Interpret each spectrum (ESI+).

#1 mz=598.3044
105.0323 (84), 123.0798 (41, C8H11O+), 161.0969 (48, C11H13O+), 175.1105 (44), 195.1195 (62), 197.1309 (64), 199.1113 (25), 209.1338 (25), 213.1256 (33), 217.1220 (23), 221.1344 (24), 237.1274 (28), 237.1642 (85, C18H21+), 239.1434 (26), 251.1814 (41, C19H23+), 255.1750 (106, C18H23O+), 269.1915 (46, C19H25O+), 279.1727 (167), 280.1797 (29), 297.1850 (338), 298.1880 (105), 339.1955 (84), 357.2045 (144), 358.2042 (26), 396.1847 (23), 399.2151 (999), 400.2180 (261), 401.2205 (29), 417.2258 (29), 419.2097 (26), 459.2361 (973), 459.3045 (25), 460.2386 (248), 461.2436 (62), 521.2516 (113), 522.2546 (57)
What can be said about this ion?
Best ion formula, uncertain: C31H45NNaO9+. Another ion of the same compound would help confirm this. Eluted at 7.7 min.

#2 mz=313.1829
107.0832 (23), 121.0633 (30, C8H9O+), 123.0420 (18, C7H7O2+), 123.0805 (44, C8H11O+), 145.0983 (18), 147.1150 (21, C11H15+), 149.0598 (23, C9H9O2+), 155.0820 (18), 161.0983 (19), 163.1113 (40, C11H15O+), 169.1022 (19, C13H13+), 171.0827 (45), 181.1013 (24, C14H13+), 183.1154 (30, C14H15+), 191.1088 (25), 195.1209 (18), 197.1337 (28, C15H17+), 199.0748 (21, C13H11O2+), 199.1121 (29, C14H15O+), 207.1174 (43, C16H15+), 211.1106 (56, C15H15O+), 211.1563 (18), 217.1229 (28, C14H17O2+ (loss of C6H8O)), 223.1132 (19, C16H15O+ (loss of C4H10O2)), 225.1278 (43, C16H17O+ (loss of C4H8O2)), 235.1103 (21, C17H15O+ (loss of C3H10O2)), 239.1041 (20, C16H15O2+ (loss of C4H10O)), 239.1785 (29, C18H23+ (loss of C2H2O3)), 249.1600 (35), 253.1195 (25, C17H17O2+ (loss of C3H8O)), 267.1730 (58, C19H23O+ (loss of CH2O2)), 277.1587 (49, C20H21O+ (loss of 2 H2O)), 285.1819 (30, C19H25O2+ (loss of CO)), 295.1673 (138), 296.1708 (22), 313.1786 (999, C20H25O3+ (precursor))
Annotation?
Best ion formula, uncertain: C20H25O3+. Eluted at 8.0 min.

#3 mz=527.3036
109.0994 (24), 123.0809 (36), 137.0984 (120), 138.1001 (29), 171.0827 (47), 183.1185 (34), 191.1045 (21), 193.0989 (21), 195.1184 (30), 197.1315 (33), 199.1072 (30), 207.1188 (61, C16H15+), 211.1104 (36), 225.1261 (48, C16H17O+), 235.1057 (40), 249.1634 (49, C19H21+), 251.1427 (78, C18H19O+), 253.1248 (56), 255.1315 (27), 267.1748 (91, C19H23O+), 277.1576 (72, C20H21O+), 278.1579 (21), 279.1681 (41), 285.1855 (46, C19H25O2+), 286.1920 (22), 295.1693 (298), 296.1724 (34), 296.1962 (22), 313.1791 (999, C20H25O3+), 314.1826 (245), 315.1854 (37), 355.1890 (58, C22H27O4+), 527.2966 (365, C31H43O7+ (precursor))
What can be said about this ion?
Best ion formula, uncertain: C31H43O7+. Eluted at 7.6 min.

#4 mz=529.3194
105.0690 (22), 107.0865 (27), 137.0956 (28), 139.1132 (23), 161.0968 (30), 163.1165 (24), 185.1025 (22), 191.1093 (24), 195.1197 (25), 207.1174 (40, C16H15+), 209.0984 (31), 211.1152 (25), 225.1287 (57, C16H17O+), 236.1243 (28), 237.1280 (33), 249.1629 (87, C19H21+), 250.1671 (23), 251.1454 (132), 251.1849 (39), 253.1226 (61, C17H17O2+), 253.1540 (34), 255.1402 (26), 267.1737 (96, C19H23O+), 277.1580 (62, C20H21O+), 278.1656 (53), 279.1678 (29), 285.1823 (44, C19H25O2+), 295.1691 (382), 296.1724 (56), 313.1791 (999, C20H25O3+), 314.1801 (234), 315.1824 (43), 327.1956 (25), 355.1923 (39), 527.3018 (64), 529.3137 (124, C31H45O7+ (precursor))
Identity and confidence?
Best ion formula, uncertain: C31H45O7+. Another ion of the same compound would help confirm this. Eluted at 7.9 min.

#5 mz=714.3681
83.0477 (48, C5H7O+), 115.0539 (999, C9H7+), 116.0563 (61), 131.0495 (160, C9H7O+), 181.1022 (52, C14H13+), 195.1142 (30), 199.0771 (57, C13H11O2+), 209.0966 (647, C15H13O+), 210.0994 (80), 217.0874 (30), 223.1112 (65, C16H15O+), 227.1074 (62, C15H15O2+), 237.1649 (77, C18H21+), 241.1211 (43, C16H17O2+), 247.1500 (54, C19H19+), 251.1050 (38), 251.1438 (40, C18H19O+), 265.1590 (232, C19H21O+), 266.1609 (69), 269.1189 (32), 269.1521 (34), 275.1429 (69, C20H19O+), 283.1697 (125, C19H23O2+), 293.1529 (416, C20H21O2+), 294.1544 (113), 311.1638 (661, C20H23O3+), 312.1675 (109), 325.1737 (31), 329.1717 (31), 353.1744 (86, C22H25O4+), 371.1833 (103, C22H27O5+), 393.2028 (41, C25H29O4+), 597.2830 (360, C37H41O7+), 598.2848 (128), 637.3131 (61, C40H45O7+ (loss of C2H7NO2)), 638.3208 (31)
What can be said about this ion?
C42H52NO9+; most likely C42H48O9 as [M+NH4]+. No structure assigned. Eluted at 7.9 min.

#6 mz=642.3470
107.0480 (165, C7H7O+), 117.0708 (56, C9H9+), 131.0495 (163, C9H7O+), 141.0686 (221, C11H9+), 161.0984 (46), 171.1149 (53, C13H15+), 173.0970 (44, C12H13O+), 175.0755 (74, C11H11O2+), 197.1336 (54, C15H17+), 199.1115 (70, C14H15O+), 207.1139 (48), 209.0968 (50, C15H13O+), 211.1155 (97, C8H19O6+), 213.0894 (51, C14H13O2+), 225.1249 (122, C16H17O+), 227.1052 (186, C15H15O2+), 235.1130 (569, C17H15O+), 236.1166 (148), 237.1228 (52), 239.1049 (63, C16H15O2+), 239.1372 (80), 239.1800 (132, C18H23+), 245.1178 (42, C15H17O3+), 249.1634 (104, C19H21+), 253.1216 (136, C17H17O2+), 253.1580 (55, C18H21O+), 267.1737 (691, C19H23O+), 268.1745 (169), 277.1585 (184, C20H21O+), 278.1609 (47), 285.1851 (46, C19H25O2+), 295.1693 (999), 296.1722 (179), 313.1809 (456, C20H25O3+), 314.1833 (77), 355.1890 (44, C22H27O4+)
Which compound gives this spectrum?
C39H48NO7+; most likely C39H44O7 as [M+NH4]+. No structure assigned. Eluted at 8.0 min.

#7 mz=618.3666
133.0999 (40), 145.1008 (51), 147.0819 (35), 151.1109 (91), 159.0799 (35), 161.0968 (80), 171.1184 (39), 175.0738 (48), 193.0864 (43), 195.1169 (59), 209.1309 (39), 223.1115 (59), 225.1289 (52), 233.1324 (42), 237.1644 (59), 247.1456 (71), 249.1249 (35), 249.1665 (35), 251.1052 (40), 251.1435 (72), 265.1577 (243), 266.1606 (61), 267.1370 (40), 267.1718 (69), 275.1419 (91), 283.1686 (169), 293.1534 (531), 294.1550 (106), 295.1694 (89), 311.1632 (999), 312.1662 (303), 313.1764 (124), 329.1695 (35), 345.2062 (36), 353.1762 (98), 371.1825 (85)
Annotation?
Ranked ion formulas (unconfirmed): C27H56NO14+, score 0.20; C34H52NO9+, score 0.10. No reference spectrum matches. Eluted at 7.8 min.

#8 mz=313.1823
123.0428 (28, C7H7O2+), 123.0803 (78, C8H11O+), 133.0995 (27, C10H13+), 135.0804 (24, C9H11O+), 161.0939 (21, C11H13O+), 163.1136 (25), 171.0805 (57, C12H11O+), 173.0946 (39, C12H13O+), 173.1312 (27, C13H17+), 181.0992 (20, C14H13+), 183.1173 (31, C14H15+), 189.1297 (22), 191.1064 (46, C12H15O2+), 197.0940 (22, C14H13O+), 197.1318 (19, C15H17+), 199.1123 (22, C14H15O+), 203.1092 (19), 207.1180 (67, C16H15+), 209.1288 (21), 211.1104 (55, C15H15O+), 212.1178 (28), 217.1258 (26), 223.1167 (20), 225.1265 (55, C16H17O+ (loss of C4H8O2)), 227.1434 (27, C16H19O+ (loss of C4H6O2)), 235.1111 (25, C17H15O+ (loss of C3H10O2)), 239.1069 (28, C16H15O2+ (loss of C4H10O)), 239.1797 (29, C18H23+ (loss of C2H2O3)), 249.1641 (23, C19H21+ (loss of CH2O2 + H2O)), 253.1216 (42, C17H17O2+ (loss of C3H8O)), 267.1743 (65, C19H23O+ (loss of CH2O2)), 277.1560 (54, C20H21O+ (loss of 2 H2O)), 285.1840 (60, C19H25O2+ (loss of CO)), 295.1685 (161), 296.1718 (32), 313.1790 (999, C20H25O3+ (precursor))
Best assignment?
Best ion formula, uncertain: C20H25O3+. Eluted at 7.9 min.

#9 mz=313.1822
105.0692 (73, C8H9+), 123.0427 (34, C7H7O2+), 123.0811 (66, C8H11O+), 143.0832 (33), 145.1005 (32, C11H13+), 149.0607 (32, C9H9O2+), 149.0991 (32), 161.0969 (31, C11H13O+), 163.1112 (48, C11H15O+), 167.0874 (37), 175.0779 (33), 183.0749 (31), 183.1189 (33), 191.1071 (31, C12H15O2+), 197.1290 (44), 199.1105 (35, C14H15O+), 207.1186 (82, C16H15+), 208.1175 (44), 209.1361 (38), 211.1120 (58, C15H15O+), 212.1165 (45), 213.1276 (32, C15H17O+), 225.1281 (115, C16H17O+ (loss of C4H8O2)), 227.1382 (31), 229.1207 (39, C15H17O2+ (loss of C5H8O)), 235.1132 (35, C17H15O+ (loss of C3H10O2)), 239.1121 (33), 239.1779 (52, C18H23+ (loss of C2H2O3)), 249.1588 (39), 253.1266 (57), 267.1745 (110, C19H23O+ (loss of CH2O2)), 277.1580 (82, C20H21O+ (loss of 2 H2O)), 285.1805 (31), 295.1661 (209), 296.1694 (35), 313.1778 (999, C20H25O3+ (precursor))
What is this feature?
Best ion formula, uncertain: C20H25O3+. Eluted at 7.8 min.

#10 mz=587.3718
88.0811 (211), 131.0896 (152), 137.1813 (166), 169.0935 (163), 177.0537 (177, C10H9O3+), 183.0818 (352, C13H11O+), 192.1515 (228), 193.1062 (208, C8H17O5+), 207.1282 (160), 211.1529 (169), 213.8420 (217), 219.1272 (152), 241.1290 (163, C9H21O7+), 249.1604 (293), 251.1416 (304, C18H19O+), 253.1156 (177), 258.1494 (293, C16H20NO2+), 262.1322 (200), 267.1804 (191, C12H27O6+), 295.1617 (464), 311.2527 (152), 313.1801 (523, C20H25O3+), 314.1871 (445), 315.1897 (380, C15H27N2O5+), 320.1506 (332, C17H22NO5+), 322.1710 (200), 351.1790 (160, C19H27O6+), 357.2286 (166, C19H33O6+), 371.2387 (166, C20H35O6+), 379.1844 (363, C19H27N2O6+), 433.2738 (155, C24H37N2O5+), 465.3864 (155, C31H49N2O+), 512.3569 (999), 513.4169 (175), 525.3945 (484), 526.3984 (622)
What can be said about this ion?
Best ion formula, uncertain: C33H51N2O7+. Another ion of the same compound would help confirm this. Eluted at 7.8 min.

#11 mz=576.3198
83.0479 (170, C5H7O+), 161.0995 (66), 175.1106 (95, C12H15O+), 187.1115 (54, C13H15O+), 195.1181 (49, C15H15+), 197.1351 (89), 199.1113 (36), 211.1106 (37), 223.1517 (41, C10H23O5+), 225.1250 (37), 237.1664 (108, C11H25O5+), 251.1811 (41, C19H23+), 255.1744 (90, C18H23O+), 267.1687 (38), 269.1944 (46), 277.1556 (43, C20H21O+), 279.1704 (174, C20H23O+), 280.1763 (70), 295.1700 (97), 296.1651 (39), 297.1846 (459, C20H25O2+), 298.1859 (144), 339.1958 (119, C22H27O3+), 357.2054 (168, C22H29O4+), 379.2274 (52), 395.1849 (37), 395.1975 (37), 397.2343 (77, C25H33O4+), 399.2169 (138, C24H31O5+), 439.2480 (717, C27H35O5+), 440.2486 (266), 441.2519 (63), 459.2318 (53, C26H35O7+), 499.2668 (999, C29H39O7+ (loss of C2H7NO2)), 499.3368 (45), 500.2695 (274)
What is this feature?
Best ion formula, uncertain: C31H46NO9+. This scan alone may not settle the call. Eluted at 8.0 min.

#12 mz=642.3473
107.0486 (101, C7H7O+), 117.0701 (59, C9H9+), 131.0493 (161, C9H7O+), 141.0697 (217, C11H9+), 142.0760 (41), 159.0788 (41, C11H11O+), 167.0837 (44, C13H11+), 168.0944 (40), 171.1187 (84), 175.0742 (72, C11H11O2+), 197.0962 (42, C14H13O+), 197.1317 (70, C15H17+), 207.1158 (72, C16H15+), 211.1129 (96, C15H15O+), 225.1272 (135, C16H17O+), 227.1051 (137, C15H15O2+), 235.1112 (708, C17H15O+), 236.1139 (131), 237.1267 (87, C17H17O+), 239.1439 (43, C17H19O+), 239.1814 (115, C18H23+), 249.1640 (95, C19H21+), 253.1221 (177, C17H17O2+), 255.1380 (39), 267.1738 (776, C19H23O+), 268.1756 (117), 277.1573 (221, C20H21O+), 278.1624 (49), 285.1847 (48, C19H25O2+), 295.1686 (999), 296.1709 (205), 313.1805 (427, C20H25O3+), 314.1841 (52), 355.1867 (53, C22H27O4+), 373.2020 (65, C22H29O5+), 547.2738 (41, C33H39O7+ (loss of C6H9N))
What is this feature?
C39H48NO7+; most likely C39H44O7 as [M+NH4]+. No structure assigned. Eluted at 8.0 min.

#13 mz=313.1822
105.0711 (30, C8H9+), 109.0645 (27, C7H9O+), 109.0983 (33), 121.0631 (34, C8H9O+), 123.0806 (59, C8H11O+), 133.1028 (23), 135.0771 (39), 145.0970 (33), 155.0869 (24, C12H11+), 157.0646 (25, C11H9O+), 163.1115 (25, C11H15O+), 169.1019 (24, C13H13+), 171.1152 (25, C13H15+), 183.1189 (38), 191.1103 (22), 192.0954 (24), 195.1134 (30), 197.1358 (45), 207.1154 (50, C16H15+), 209.1294 (34), 210.1042 (27), 211.1188 (33), 211.1472 (26, C16H19+), 212.1191 (42), 225.1281 (74, C16H17O+ (loss of C4H8O2)), 227.1409 (25, C16H19O+ (loss of C4H6O2)), 245.1208 (27), 249.1607 (26, C19H21+ (loss of CH2O2 + H2O)), 253.1215 (51, C17H17O2+ (loss of C3H8O)), 253.1566 (42, C18H21O+ (loss of C2H4O2)), 254.1230 (24), 267.1724 (44, C19H23O+ (loss of CH2O2)), 277.1568 (65, C20H21O+ (loss of 2 H2O)), 295.1660 (202), 296.1685 (41), 313.1797 (999, C20H25O3+ (precursor))
What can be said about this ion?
Best ion formula, uncertain: C20H25O3+. Eluted at 7.8 min.

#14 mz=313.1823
83.0468 (30), 109.1000 (32, C8H13+), 121.0626 (32), 123.0438 (61, C7H7O2+), 123.0784 (64, C8H11O+), 135.0806 (33, C9H11O+), 163.1122 (48, C11H15O+), 171.0792 (46, C12H11O+), 181.1004 (44, C14H13+), 189.1306 (29), 191.1044 (58, C12H15O2+), 192.0992 (31), 195.1174 (39, C15H15+), 197.1288 (40), 199.1101 (40, C14H15O+), 201.0945 (41), 207.1162 (61, C16H15+), 211.1099 (40, C15H15O+), 212.1228 (28), 213.1246 (36, C15H17O+), 223.1096 (32, C16H15O+ (loss of C4H10O2)), 225.1277 (79, C16H17O+ (loss of C4H8O2)), 235.1096 (45, C17H15O+ (loss of C3H10O2)), 239.1058 (32, C16H15O2+ (loss of C4H10O)), 245.1213 (28), 249.1631 (43, C19H21+ (loss of CH2O2 + H2O)), 252.1122 (30), 253.1219 (51, C17H17O2+ (loss of C3H8O)), 255.1337 (27), 267.1727 (112, C19H23O+ (loss of CH2O2)), 268.1755 (31), 277.1560 (39, C20H21O+ (loss of 2 H2O)), 285.1824 (35, C19H25O2+ (loss of CO)), 295.1703 (172), 296.1773 (53), 313.1788 (999, C20H25O3+ (precursor))
Annotation?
Best ion formula, uncertain: C20H25O3+. Eluted at 7.8 min.

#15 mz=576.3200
83.0481 (113, C5H7O+), 171.1152 (36), 175.1111 (60, C12H15O+), 187.1106 (36), 197.1344 (37), 200.1196 (36), 201.0891 (37), 223.1499 (45, C17H19+), 225.1351 (37), 237.1292 (48, C17H17O+), 237.1649 (118, C18H21+), 251.1736 (60), 255.1720 (136, C18H23O+), 277.1579 (41, C20H21O+), 279.1727 (225, C20H23O+), 280.1797 (75), 295.1670 (125), 297.1816 (417, C20H25O2+), 298.1883 (72, C12H28NO7+), 337.2128 (41, C23H29O2+), 339.1935 (102, C22H27O3+), 357.2043 (139, C22H29O4+), 358.2174 (39), 379.2233 (44, C25H31O3+), 395.1956 (38), 397.2354 (52, C25H33O4+), 398.2385 (37), 399.2162 (82, C24H31O5+), 400.2217 (39), 439.2451 (620, C27H35O5+), 440.2513 (162), 457.2534 (72, C27H37O6+), 459.2375 (49, C26H35O7+), 499.2663 (999, C29H39O7+ (loss of C2H7NO2)), 500.2703 (324), 501.2756 (46)
Annotation?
Best ion formula, uncertain: C31H46NO9+. This scan alone may not settle the call. Eluted at 8.0 min.

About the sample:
Sample origin: Euphorbia abdelkuri
Instrument: Maxis II q-TOF
Preparation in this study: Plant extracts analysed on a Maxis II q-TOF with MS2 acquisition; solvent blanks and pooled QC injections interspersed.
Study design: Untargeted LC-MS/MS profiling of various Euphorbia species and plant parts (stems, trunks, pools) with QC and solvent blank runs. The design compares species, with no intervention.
Project: Various plant parts
Tags: Euphorbia, LC-MS
